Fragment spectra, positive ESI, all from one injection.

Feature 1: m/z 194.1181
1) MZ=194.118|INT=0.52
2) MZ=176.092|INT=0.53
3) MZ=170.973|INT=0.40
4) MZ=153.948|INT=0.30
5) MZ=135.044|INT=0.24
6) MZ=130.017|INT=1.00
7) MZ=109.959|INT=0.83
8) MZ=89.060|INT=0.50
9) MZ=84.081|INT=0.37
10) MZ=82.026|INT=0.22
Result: Tentative composition C11H16NO2+. This scan alone may not settle the call. Much of the strong signal is not assigned to this ion. Eluted at 13 s.

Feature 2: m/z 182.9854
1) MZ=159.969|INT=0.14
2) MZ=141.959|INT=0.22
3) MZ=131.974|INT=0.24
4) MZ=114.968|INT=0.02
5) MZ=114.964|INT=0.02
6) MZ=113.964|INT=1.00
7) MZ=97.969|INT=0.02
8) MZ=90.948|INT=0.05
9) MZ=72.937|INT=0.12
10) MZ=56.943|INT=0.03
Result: Reads as inorganic or metal-containing ion. Eluted at 36 s.

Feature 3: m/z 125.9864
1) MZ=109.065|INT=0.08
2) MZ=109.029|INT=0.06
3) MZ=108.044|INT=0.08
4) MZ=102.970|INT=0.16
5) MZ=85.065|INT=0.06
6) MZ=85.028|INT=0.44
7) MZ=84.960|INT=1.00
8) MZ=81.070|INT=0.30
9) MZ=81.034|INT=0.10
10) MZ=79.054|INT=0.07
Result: Reads as calcium adduct ion (CaC3H4NO2+). Eluted at 36 s.

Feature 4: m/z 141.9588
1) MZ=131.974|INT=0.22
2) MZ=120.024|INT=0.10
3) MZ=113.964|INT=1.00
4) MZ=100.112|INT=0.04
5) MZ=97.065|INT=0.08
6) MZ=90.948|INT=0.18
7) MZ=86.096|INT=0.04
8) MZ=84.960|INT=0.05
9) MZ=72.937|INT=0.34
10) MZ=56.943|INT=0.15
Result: Reads as inorganic or metal-containing ion. Eluted at 37 s.

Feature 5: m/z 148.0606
1) MZ=148.061|INT=0.09 precursor
2) MZ=130.967|INT=0.17
3) MZ=130.050|INT=0.28 C5H8NO3+ (H2O lost)
4) MZ=105.034|INT=0.14
5) MZ=102.055|INT=0.35 C4H8NO2+ (CH2O2 lost)
6) MZ=97.008|INT=0.07
7) MZ=88.039|INT=0.13 C3H6NO2+ (C2H4O2 lost)
8) MZ=87.044|INT=0.09 C4H7O2+ (CH3NO2 lost)
9) MZ=84.081|INT=0.11
10) MZ=84.045|INT=1.00 C4H6NO+ (CH2O2 + H2O lost)
Result: Likely glutamic acid, NC(CCC(=O)O)C(=O)O (C5H9NO4, [M+H]+). Likely class: Carboxylic acids and derivatives. Eluted at 40 s.
Candidates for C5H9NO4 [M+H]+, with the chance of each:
- glutamic acid, NC(CCC(=O)O)C(=O)O: 0.89
- something else: 0.11

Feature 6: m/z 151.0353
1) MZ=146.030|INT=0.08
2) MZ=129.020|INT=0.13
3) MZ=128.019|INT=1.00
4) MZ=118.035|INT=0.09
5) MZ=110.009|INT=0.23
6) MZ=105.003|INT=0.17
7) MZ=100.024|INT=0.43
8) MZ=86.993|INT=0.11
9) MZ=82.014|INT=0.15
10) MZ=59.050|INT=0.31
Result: Reads as magnesium adduct ion (MgC5H7N2O2+). Eluted at 45 s.

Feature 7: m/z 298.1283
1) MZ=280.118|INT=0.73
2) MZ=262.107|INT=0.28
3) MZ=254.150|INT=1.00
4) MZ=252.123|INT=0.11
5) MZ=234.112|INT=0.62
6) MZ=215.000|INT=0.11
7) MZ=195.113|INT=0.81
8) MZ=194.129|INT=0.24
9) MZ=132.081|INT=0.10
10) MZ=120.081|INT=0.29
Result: C14H20NO6+; most likely C14H19NO6 as [M+H]+. No structure assigned. Eluted at 45 s.

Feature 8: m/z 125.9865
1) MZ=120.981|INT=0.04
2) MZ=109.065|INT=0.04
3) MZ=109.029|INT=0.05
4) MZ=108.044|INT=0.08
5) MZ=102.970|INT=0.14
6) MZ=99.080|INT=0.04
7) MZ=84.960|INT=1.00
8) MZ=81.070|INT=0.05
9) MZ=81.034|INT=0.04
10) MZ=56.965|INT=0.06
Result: Reads as calcium adduct ion (CaC3H4NO2+). Eluted at 47 s.
